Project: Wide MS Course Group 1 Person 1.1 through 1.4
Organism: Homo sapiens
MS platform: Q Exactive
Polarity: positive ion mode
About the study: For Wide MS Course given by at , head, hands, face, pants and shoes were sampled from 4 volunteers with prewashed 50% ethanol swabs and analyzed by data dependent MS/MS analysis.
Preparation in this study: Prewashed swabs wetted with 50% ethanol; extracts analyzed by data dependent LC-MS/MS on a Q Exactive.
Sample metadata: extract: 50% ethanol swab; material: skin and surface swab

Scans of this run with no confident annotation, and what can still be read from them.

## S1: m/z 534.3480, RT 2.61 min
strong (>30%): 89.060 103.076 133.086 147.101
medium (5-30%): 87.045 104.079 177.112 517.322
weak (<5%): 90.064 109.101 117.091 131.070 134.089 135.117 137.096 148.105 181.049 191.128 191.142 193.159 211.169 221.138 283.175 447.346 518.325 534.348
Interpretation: Fragment formulas: 103.076 C5H11O2+, 89.060 C4H9O2+. [M+NH4]+ of C23H48O12, probably COCCOCCOCCOCCOCCOCCOCCOCCOCCOCCOCCO. Class: Organooxygen compounds. Confidence 0.77.
Candidates for C23H48O12 [M+NH4]+, with the chance of each: COCCOCCOCCOCCOCCOCCOCCOCCOCCOCCOCCO (0.77); something else (0.23)

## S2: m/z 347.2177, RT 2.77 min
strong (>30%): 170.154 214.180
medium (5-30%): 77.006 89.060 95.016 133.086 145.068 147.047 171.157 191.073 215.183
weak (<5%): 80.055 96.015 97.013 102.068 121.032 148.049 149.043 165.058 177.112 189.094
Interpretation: Formula candidates: C16H31N2O6+ (47% of fragment height). By mass alone: 133.086 C6H13O3+, 89.060 C4H9O2+.

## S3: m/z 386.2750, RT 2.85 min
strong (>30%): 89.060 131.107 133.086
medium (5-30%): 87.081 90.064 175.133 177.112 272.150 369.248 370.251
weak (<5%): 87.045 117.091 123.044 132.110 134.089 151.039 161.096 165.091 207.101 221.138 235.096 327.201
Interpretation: Fragment formulas: 133.086 C6H13O3+, 89.060 C4H9O2+. [M+NH4]+ of C17H36O8; best candidate, uncertain: CCCOCCOCCOCCOCCOCCOCCOCCO. Class: Organooxygen compounds. Confidence 0.63.
Candidates for C17H36O8 [M+NH4]+, with the chance of each: CCCOCCOCCOCCOCCOCCOCCOCCO (0.63); CC(C)OCCOCCOCCOCCOCCOCCOCCO (0.06); something else (0.31)

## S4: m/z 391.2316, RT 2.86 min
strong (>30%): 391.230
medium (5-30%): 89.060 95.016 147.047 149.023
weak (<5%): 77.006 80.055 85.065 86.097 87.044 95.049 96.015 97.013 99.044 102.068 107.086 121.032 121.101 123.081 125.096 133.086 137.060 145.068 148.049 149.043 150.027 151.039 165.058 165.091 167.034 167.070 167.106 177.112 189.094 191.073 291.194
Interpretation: By mass alone: 133.086 C6H13O3+, 125.096 C8H13O+, 99.044 C5H7O2+, 89.060 C4H9O2+. Possible markers: 89.060 (polyethylene glycol unit).

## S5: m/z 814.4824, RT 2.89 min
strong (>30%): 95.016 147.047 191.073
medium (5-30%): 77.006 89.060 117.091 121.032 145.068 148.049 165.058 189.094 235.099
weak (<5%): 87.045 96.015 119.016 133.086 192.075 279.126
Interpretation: By mass alone: 117.091 C6H13O2+, 89.060 C4H9O2+.

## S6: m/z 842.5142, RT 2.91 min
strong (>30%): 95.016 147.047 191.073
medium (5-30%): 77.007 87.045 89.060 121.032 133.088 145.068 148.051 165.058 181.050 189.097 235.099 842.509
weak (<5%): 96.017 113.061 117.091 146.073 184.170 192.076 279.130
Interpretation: By mass alone: 89.060 C4H9O2+, 87.045 C4H7O2+.

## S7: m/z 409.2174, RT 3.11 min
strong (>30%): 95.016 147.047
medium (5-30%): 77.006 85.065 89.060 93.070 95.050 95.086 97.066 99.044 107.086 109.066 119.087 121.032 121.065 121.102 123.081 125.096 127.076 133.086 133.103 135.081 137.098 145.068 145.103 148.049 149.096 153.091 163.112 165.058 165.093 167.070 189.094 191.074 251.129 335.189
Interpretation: Formula candidates: C19H38O5PS+ (92% of fragment height). By mass alone: 125.096 C8H13O+, 123.081 C8H11O+, 99.044 C5H7O2+, 95.050 C6H7O+, 89.060 C4H9O2+.

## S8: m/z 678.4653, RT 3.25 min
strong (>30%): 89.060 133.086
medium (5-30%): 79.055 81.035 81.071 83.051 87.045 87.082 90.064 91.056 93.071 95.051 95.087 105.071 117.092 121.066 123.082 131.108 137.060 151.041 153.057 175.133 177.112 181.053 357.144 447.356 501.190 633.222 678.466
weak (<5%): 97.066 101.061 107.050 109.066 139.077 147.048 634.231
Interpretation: By mass alone: 133.086 C6H13O3+, 89.060 C4H9O2+, 87.045 C4H7O2+, 79.055 C6H7+. Possible markers: 133.086 (polyethylene glycol unit), 89.060 (polyethylene glycol unit).

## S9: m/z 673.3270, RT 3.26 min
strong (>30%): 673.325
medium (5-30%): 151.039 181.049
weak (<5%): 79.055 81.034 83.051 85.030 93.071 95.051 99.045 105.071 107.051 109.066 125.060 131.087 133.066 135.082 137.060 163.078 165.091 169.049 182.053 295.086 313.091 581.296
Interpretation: By mass alone: 125.060 C7H9O2+, 81.034 C5H5O+, 79.055 C6H7+.

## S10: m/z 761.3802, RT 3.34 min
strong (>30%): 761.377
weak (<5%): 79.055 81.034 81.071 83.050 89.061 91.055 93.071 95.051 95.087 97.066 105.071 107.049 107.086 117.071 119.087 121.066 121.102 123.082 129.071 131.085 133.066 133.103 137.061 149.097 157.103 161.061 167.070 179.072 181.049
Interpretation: By mass alone: 107.049 C7H7O+, 91.055 C7H7+, 83.050 C5H7O+, 81.034 C5H5O+, 79.055 C6H7+. Possible markers: 91.055 (benzyl or tropylium).

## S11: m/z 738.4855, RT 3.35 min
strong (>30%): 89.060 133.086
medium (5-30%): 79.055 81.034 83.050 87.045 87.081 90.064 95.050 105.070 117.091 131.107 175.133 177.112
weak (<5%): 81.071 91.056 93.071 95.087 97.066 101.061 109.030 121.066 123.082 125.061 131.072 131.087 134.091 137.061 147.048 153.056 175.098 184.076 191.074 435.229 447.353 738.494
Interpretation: Peaks explained: 133.086 C6H13O3+, 89.060 C4H9O2+. C33H72NO16+; most likely C33H68O16 as [M+NH4]+. No structure assigned. Class: Organooxygen compounds. Confidence 0.85.
Candidates for C33H68O16 [M+NH4]+, with the chance of each: CCCOCCOCCOCCOCCOCCOCCOCCOCCOCCOCCOCCOCCOCCOCCOCCO (0.18); CC(C)OCCOCCOCCOCCOCCOCCOCCOCCOCCOCCOCCOCCOCCOCCOCCO (in silico) (0.03); something else (0.79)

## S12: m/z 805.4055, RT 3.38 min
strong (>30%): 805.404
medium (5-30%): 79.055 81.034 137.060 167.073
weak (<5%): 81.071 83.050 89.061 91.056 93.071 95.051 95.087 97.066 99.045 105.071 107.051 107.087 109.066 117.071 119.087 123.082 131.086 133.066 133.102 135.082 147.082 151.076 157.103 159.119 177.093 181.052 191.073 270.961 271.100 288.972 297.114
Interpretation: By mass alone: 151.076 C9H11O2+, 131.086 C10H11+, 83.050 C5H7O+, 81.034 C5H5O+, 79.055 C6H7+.

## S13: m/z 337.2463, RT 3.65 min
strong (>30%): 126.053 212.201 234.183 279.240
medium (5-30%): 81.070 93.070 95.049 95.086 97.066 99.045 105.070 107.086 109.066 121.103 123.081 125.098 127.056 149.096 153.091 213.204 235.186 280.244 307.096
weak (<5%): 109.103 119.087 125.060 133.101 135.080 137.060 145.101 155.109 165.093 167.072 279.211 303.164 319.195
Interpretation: By mass alone: 107.086 C8H11+, 105.070 C8H9+, 99.045 C5H7O2+, 95.086 C7H11+, 81.070 C6H9+.

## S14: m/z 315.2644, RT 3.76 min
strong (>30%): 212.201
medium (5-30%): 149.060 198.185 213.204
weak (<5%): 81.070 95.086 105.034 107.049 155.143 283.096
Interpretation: Fragment formulas: 212.201 C13H26NO+, 198.185 C12H24NO+, 149.060 C9H9O2+. [M+H]+ of C17H34N2O3; best candidate, uncertain: 2-[3-(decanoylamino)propyl-dimethylazaniumyl]acetate, CCCCCCCCCC(=O)NCCC[N+](C)(C)CC(=O)[O-]. Confidence 0.66.
Candidates for C17H34N2O3 [M+H]+, with the chance of each: 2-[3-(decanoylamino)propyl-dimethylazaniumyl]acetate, CCCCCCCCCC(=O)NCCC[N+](C)(C)CC(=O)[O-] (0.66); something else (0.34)

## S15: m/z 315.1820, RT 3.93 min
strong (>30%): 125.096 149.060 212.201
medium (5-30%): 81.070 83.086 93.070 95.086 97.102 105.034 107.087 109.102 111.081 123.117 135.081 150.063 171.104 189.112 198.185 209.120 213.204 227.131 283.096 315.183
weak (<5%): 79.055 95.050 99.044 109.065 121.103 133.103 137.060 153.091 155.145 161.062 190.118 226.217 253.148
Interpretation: By mass alone: 125.096 C8H13O+, 123.117 C9H15+, 97.102 C7H13+, 83.086 C6H11+, 81.070 C6H9+.
